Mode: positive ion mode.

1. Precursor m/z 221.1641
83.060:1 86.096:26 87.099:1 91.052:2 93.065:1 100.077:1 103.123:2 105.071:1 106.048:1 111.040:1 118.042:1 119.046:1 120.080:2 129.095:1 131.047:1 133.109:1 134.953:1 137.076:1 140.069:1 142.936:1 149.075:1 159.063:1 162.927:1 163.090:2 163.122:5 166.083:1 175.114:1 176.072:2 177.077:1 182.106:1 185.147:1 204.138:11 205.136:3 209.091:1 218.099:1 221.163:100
C13H21N2O+; most likely C13H20N2O as [M+H]+. No structure assigned. Eluted at 133 s.
Candidates for C13H20N2O [M+H]+, with the chance of each: N-(5-aminopentyl)-2-phenylacetamide, NCCCCCNC(=O)Cc1ccccc1 (in silico), p=0.08; prilocaine, CCCNC(C)C(=O)Nc1ccccc1C, p=0.04; other, p=0.88
Annotated peaks: 86.096: C5H12N+ (loss of C8H9NO); 103.123: C5H15N2+ (loss of C8H6O); 120.080: C8H10N+ (loss of C5H11NO); 163.122: C10H15N2+ (loss of C3H6O); 204.138: C13H18NO+ (loss of NH3); 221.163: C13H21N2O+ precursor

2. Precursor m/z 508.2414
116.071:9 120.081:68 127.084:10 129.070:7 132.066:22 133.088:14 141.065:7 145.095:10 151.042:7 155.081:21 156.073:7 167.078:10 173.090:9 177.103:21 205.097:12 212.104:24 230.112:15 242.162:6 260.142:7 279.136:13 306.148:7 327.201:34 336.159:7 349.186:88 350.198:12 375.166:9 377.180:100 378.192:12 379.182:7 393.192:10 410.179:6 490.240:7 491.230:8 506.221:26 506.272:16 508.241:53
Best ion formula, uncertain: C23H34N5O8+. This ion alone may not settle the call. Eluted at 138 s.
Annotated peaks: 120.081: C8H10N+; 129.070: C10H9+; 132.066: C5H10NO3+; 133.088: C9H11N+•; 141.065: C6H9N2O2+; 155.081: C7H11N2O2+; 177.103: C10H13N2O+; 205.097: C11H13N2O2+; 230.112: C9H16N3O4+; 260.142: C19H18N+; 279.136: C19H19O2+; 306.148: C20H20NO2+; 336.159: C21H22NO3+ (loss of C2H12N4O5); 375.166: C18H23N4O5+ (loss of C5H11NO3); 377.180: C18H25N4O5+ (loss of C5H9NO3); 508.241: C23H34N5O8+ precursor

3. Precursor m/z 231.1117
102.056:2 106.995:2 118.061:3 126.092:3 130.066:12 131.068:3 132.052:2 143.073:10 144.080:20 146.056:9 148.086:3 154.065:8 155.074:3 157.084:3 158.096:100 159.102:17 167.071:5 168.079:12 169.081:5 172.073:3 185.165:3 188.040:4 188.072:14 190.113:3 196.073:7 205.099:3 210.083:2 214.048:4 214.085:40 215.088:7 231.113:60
Likely Tetrahydroharman-3-carboxylic acid, CC1NC(C(=O)O)Cc2c1[nH]c1ccccc21 (C13H14N2O2, [M+H]+). Likely class: Harmala alkaloids. Eluted at 132 s.
Candidates for C13H14N2O2 [M+H]+, with the chance of each: Tetrahydroharman-3-carboxylic acid, CC1NC(C(=O)O)Cc2c1[nH]c1ccccc21, p=0.72; other, p=0.28
Annotated peaks: 130.066: C9H8N+ indolylmethyl (quinolinium); 144.080: C10H10N+ (loss of C3H5NO2); 154.065: C11H8N+ (loss of C2H7NO2); 158.096: C11H12N+ (loss of C2H3NO2); 214.085: C13H12NO2+ (loss of NH3); 231.113: C13H15N2O2+ precursor

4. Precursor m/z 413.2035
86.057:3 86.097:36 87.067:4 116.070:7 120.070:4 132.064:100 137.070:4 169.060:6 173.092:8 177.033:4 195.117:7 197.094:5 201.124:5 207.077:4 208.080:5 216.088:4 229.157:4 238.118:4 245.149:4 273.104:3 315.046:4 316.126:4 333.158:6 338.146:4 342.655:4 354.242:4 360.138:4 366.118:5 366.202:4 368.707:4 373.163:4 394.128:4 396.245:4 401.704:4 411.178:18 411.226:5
Best ion formula, uncertain: C18H29N4O7+. This ion alone may not settle the call. Eluted at 140 s.
Annotated peaks: 86.097: C5H12N+; 116.070: C5H10NO2+; 169.060: C7H9N2O3+; 173.092: C7H13N2O3+; 195.117: C15H15+; 208.080: C7H14NO6+; 245.149: C11H21N2O4+ (loss of C7H8N2O3)

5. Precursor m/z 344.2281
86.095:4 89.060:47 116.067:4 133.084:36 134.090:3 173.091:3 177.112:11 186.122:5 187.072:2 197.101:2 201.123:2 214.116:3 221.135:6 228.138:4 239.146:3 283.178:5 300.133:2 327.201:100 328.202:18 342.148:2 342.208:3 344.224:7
Likely heptaethylene glycol, OCCOCCOCCOCCOCCOCCOCCO (C14H30O8, [M+NH4]+). A better scan would help confirm this. Eluted at 141 s.
Candidates for C14H30O8 [M+NH4]+, with the chance of each: heptaethylene glycol, OCCOCCOCCOCCOCCOCCOCCO, p=0.89; other, p=0.11
Annotated peaks: 89.060: C4H9O2+; 133.084: C6H13O3+; 177.112: C8H17O4+ (loss of C6H17NO4); 327.201: C14H31O8+ (loss of NH3); 344.224: C14H34NO8+ precursor

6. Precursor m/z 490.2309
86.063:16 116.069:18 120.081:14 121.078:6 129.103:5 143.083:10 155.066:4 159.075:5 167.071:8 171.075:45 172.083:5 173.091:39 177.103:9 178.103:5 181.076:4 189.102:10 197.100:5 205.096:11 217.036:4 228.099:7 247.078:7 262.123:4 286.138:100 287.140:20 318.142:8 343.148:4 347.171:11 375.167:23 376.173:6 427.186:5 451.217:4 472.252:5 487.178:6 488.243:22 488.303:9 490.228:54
C23H32N5O7+; most likely C23H31N5O7 as [M+H]+. No structure assigned. Likely class: Carboxylic acids and derivatives. Eluted at 132 s.
Candidates for C23H31N5O7 [M+H]+, with the chance of each: Gly-Phe-Hyp-Gly-Pro, NCC(=O)NC(Cc1ccccc1)C(=O)N1CC(O)CC1C(=O)NCC(=O)N1CCCC1C(=O)O, p=0.38; other, p=0.62
Annotated peaks: 120.081: C8H10N+; 159.075: C6H11N2O3+; 171.075: C7H11N2O3+; 172.083: C5H10N5O2+; 173.091: C7H13N2O3+; 181.076: C12H9N2+; 189.102: C11H13N2O+; 205.096: C11H13N2O2+; 217.036: C9H5N4O3+; 262.123: C18H16NO+; 286.138: C12H20N3O5+; 318.142: C16H20N3O4+ (loss of C7H12N2O3); 343.148: C15H23N2O7+ (loss of C8H9N3); 347.171: C17H23N4O4+ (loss of C6H9NO3); 375.167: C18H23N4O5+ (loss of C5H9NO2); 451.217: C21H31N4O7+ (loss of C2HN); 490.228: C23H32N5O7+ precursor

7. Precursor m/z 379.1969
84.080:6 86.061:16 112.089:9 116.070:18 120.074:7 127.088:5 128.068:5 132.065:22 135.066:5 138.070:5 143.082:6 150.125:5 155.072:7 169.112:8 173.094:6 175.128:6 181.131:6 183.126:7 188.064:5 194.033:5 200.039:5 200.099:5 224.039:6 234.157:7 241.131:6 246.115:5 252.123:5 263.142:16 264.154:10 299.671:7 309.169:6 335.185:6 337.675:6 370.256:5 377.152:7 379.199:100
By mass alone: 132.065 C5H10NO3+, 116.070 C5H10NO2+, 86.061 C4H8NO+, 84.080 C5H10N+. Commonly read as 84.080 (lysine or pipecolate immonium), though other structures fit. Eluted at 136 s.

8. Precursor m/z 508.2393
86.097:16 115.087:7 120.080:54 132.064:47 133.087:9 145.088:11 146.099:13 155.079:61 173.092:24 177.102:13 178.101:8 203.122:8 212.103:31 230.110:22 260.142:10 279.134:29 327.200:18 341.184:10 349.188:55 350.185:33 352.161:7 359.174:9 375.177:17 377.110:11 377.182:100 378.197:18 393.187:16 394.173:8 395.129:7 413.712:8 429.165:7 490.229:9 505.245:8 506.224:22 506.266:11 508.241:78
Best ion formula, uncertain: C23H34N5O8+. This ion alone may not settle the call. Eluted at 139 s.
Annotated peaks: 86.097: C5H12N+; 120.080: C8H10N+; 145.088: C10H11N+•; 155.079: C5H9N5O+•; 173.092: C7H13N2O3+; 177.102: C10H13N2O+; 212.103: C9H14N3O3+; 260.142: C19H18N+; 279.134: C14H19N2O4+; 341.184: C20H25N2O3+ (loss of C3H9N3O5); 350.185: C21H24N3O2+ (loss of C2H10N2O6); 352.161: C15H22N5O5+ (loss of C8H12O3); 377.110: C16H17N4O7+ (loss of C7H17NO); 377.182: C18H25N4O5+ (loss of C5H9NO3); 378.197: C14H28N5O7+ (loss of C9H6O); 429.165: C22H25N2O7+ (loss of CH9N3O); 490.229: C23H32N5O7+ (loss of H2O); 508.241: C23H34N5O8+ precursor

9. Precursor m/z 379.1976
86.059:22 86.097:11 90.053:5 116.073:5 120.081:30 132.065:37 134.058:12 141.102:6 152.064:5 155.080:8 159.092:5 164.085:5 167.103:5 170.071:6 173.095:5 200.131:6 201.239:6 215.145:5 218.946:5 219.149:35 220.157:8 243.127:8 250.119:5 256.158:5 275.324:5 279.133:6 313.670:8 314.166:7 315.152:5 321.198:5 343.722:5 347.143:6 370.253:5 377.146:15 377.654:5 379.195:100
By mass alone: 132.065 C5H10NO3+, 120.081 C8H10N+, 86.097 C5H12N+, 86.059 C4H8NO+. Commonly read as 120.081 (phenylalanine immonium), 86.097 (leucine or isoleucine immonium), though other structures fit. Eluted at 137 s.

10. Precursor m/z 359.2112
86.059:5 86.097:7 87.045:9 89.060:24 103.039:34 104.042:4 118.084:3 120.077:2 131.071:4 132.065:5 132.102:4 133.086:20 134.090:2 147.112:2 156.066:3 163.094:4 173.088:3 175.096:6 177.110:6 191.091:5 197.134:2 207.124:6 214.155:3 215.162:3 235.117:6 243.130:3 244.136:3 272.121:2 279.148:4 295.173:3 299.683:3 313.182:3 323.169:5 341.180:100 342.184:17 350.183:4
Probably not a sample metabolite as such: magnesium adduct ion, MgC17H35O4S+. Eluted at 143 s.

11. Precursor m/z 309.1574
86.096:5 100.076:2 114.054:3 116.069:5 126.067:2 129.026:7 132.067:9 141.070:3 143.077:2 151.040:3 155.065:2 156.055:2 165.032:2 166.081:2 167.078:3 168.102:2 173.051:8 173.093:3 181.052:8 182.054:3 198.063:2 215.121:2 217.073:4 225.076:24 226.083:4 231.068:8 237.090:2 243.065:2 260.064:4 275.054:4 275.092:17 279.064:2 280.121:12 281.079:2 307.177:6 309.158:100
By mass alone: 168.102 C9H14NO2+, 141.070 C11H9+, 114.054 C5H8NO2+, 100.076 C5H10NO+, 86.096 C5H12N+. Commonly read as 86.096 (leucine or isoleucine immonium), though other structures fit. Candidate ion formulas, none certain: C19H21N2O2+ (46% of fragment height). Eluted at 143 s.

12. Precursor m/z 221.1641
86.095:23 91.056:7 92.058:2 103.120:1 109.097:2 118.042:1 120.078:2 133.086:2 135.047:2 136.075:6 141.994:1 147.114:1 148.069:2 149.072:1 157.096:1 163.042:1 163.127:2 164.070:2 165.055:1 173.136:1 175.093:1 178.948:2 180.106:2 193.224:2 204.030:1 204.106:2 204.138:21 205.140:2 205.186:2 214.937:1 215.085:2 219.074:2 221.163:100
C13H21N2O+; most likely C13H20N2O as [M+H]+. No structure assigned. A better scan would help confirm this. Eluted at 132 s.
Candidates for C13H20N2O [M+H]+, with the chance of each: N-(5-aminopentyl)-2-phenylacetamide, NCCCCCNC(=O)Cc1ccccc1 (in silico), p=0.07; prilocaine, CCCNC(C)C(=O)Nc1ccccc1C, p=0.04; other, p=0.89
Annotated peaks: 86.095: C5H12N+ (loss of C8H9NO); 136.075: C8H10NO+ (loss of C5H11N); 204.138: C13H18NO+ (loss of NH3); 221.163: C13H21N2O+ precursor

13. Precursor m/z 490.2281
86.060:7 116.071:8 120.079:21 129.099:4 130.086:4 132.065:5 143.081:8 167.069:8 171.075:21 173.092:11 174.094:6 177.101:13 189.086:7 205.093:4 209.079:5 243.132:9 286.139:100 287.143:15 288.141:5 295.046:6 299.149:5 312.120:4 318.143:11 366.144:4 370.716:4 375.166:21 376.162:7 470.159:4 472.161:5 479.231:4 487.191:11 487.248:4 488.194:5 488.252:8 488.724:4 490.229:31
[M+H]+ of C23H31N5O7; a weak lead is Gly-Phe-Hyp-Gly-Pro, NCC(=O)NC(Cc1ccccc1)C(=O)N1CC(O)CC1C(=O)NCC(=O)N1CCCC1C(=O)O or something close to it. Likely class: Carboxylic acids and derivatives. Eluted at 134 s.
Candidates for C23H31N5O7 [M+H]+, with the chance of each: Gly-Phe-Hyp-Gly-Pro, NCC(=O)NC(Cc1ccccc1)C(=O)N1CC(O)CC1C(=O)NCC(=O)N1CCCC1C(=O)O, p=0.68; other, p=0.32
Annotated peaks: 86.060: C4H8NO+; 116.071: C5H10NO2+; 132.065: C5H10NO3+; 143.081: C6H11N2O2+; 167.069: C9H11O3+; 173.092: C7H13N2O3+; 177.101: C10H13N2O+; 189.086: C7H13N2O4+; 205.093: C6H13N4O4+; 243.132: C11H19N2O4+; 286.139: C12H20N3O5+; 318.143: C16H20N3O4+ (loss of C7H12N2O3); 366.144: C20H20N3O4+ (loss of C3H12N2O3); 375.166: C18H23N4O5+ (loss of C5H9NO2); 490.229: C23H32N5O7+ precursor

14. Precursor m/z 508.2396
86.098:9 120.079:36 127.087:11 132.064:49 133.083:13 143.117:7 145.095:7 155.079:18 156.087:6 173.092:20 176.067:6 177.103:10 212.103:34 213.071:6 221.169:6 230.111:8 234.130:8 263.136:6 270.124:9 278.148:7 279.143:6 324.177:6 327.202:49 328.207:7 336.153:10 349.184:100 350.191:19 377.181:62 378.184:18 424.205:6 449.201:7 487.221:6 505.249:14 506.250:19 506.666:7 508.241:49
Best ion formula, uncertain: C23H34N5O8+. This ion alone may not settle the call. Eluted at 137 s.
Annotated peaks: 120.079: C8H10N+; 127.087: C6H11N2O+; 132.064: C5H10NO3+; 143.117: C7H15N2O+; 155.079: C5H9N5O+•; 156.087: C5H10N5O+; 173.092: C7H13N2O3+; 212.103: C9H14N3O3+; 270.124: C15H16N3O2+; 278.148: C14H20N3O3+; 324.177: C12H26N3O7+ (loss of C11H8N2O); 336.153: C16H22N3O5+ (loss of C7H12N2O3); 350.191: C14H28N3O7+ (loss of C9H6N2O); 377.181: C18H25N4O5+ (loss of C5H9NO3); 424.205: C20H30N3O7+ (loss of C3H4N2O); 449.201: C21H29N4O7+ (loss of C2H5NO); 508.241: C23H34N5O8+ precursor

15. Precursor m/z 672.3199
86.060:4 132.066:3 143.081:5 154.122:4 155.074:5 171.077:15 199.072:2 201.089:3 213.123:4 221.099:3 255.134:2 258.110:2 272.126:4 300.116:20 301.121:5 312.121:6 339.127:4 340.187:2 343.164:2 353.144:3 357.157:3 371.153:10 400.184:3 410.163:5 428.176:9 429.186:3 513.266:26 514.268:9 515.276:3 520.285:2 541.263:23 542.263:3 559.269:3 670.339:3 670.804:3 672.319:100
By mass alone: 143.081 C6H11N2O2+, 132.066 C5H10NO3+, 86.060 C4H8NO+. Eluted at 142 s.

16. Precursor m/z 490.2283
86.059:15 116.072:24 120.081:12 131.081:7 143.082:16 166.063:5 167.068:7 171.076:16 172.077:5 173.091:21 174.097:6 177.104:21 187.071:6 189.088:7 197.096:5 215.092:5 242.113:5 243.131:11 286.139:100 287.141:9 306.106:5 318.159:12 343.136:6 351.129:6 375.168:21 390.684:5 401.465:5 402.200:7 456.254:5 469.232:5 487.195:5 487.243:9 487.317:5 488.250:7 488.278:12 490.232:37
C23H32N5O7+; most likely C23H31N5O7 as [M+H]+. No structure assigned. Likely class: Carboxylic acids and derivatives. Eluted at 133 s.
Candidates for C23H31N5O7 [M+H]+, with the chance of each: Gly-Phe-Hyp-Gly-Pro, NCC(=O)NC(Cc1ccccc1)C(=O)N1CC(O)CC1C(=O)NCC(=O)N1CCCC1C(=O)O, p=0.43; other, p=0.57
Annotated peaks: 86.059: C4H8NO+; 120.081: C8H10N+; 131.081: C5H11N2O2+; 171.076: C7H11N2O3+; 173.091: C7H13N2O3+; 187.071: C7H11N2O4+; 197.096: C14H13O+; 242.113: C10H16N3O4+; 243.131: C9H17N5O3+•; 286.139: C12H20N3O5+; 306.106: C14H16N3O5+ (loss of C9H16N2O2); 318.159: C20H20N3O+ (loss of C3H12N2O6); 351.129: C15H19N4O6+ (loss of C8H13NO); 402.200: C21H28N3O5+ (loss of C2H4N2O2); 490.232: C23H32N5O7+ precursor

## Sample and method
Source: Homo sapiens
Mass spectrometer: maXis impact HD
Study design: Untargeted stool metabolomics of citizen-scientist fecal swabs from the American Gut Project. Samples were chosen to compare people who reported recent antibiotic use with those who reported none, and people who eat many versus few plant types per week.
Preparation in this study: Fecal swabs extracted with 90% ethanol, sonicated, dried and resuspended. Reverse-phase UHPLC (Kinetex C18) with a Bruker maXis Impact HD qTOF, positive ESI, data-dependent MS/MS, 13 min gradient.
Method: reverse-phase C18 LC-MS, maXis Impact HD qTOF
Extract: 90% ethanol-water
Material: stool (fecal swab)
Project: American Gut Phase 1 - Metabolomics
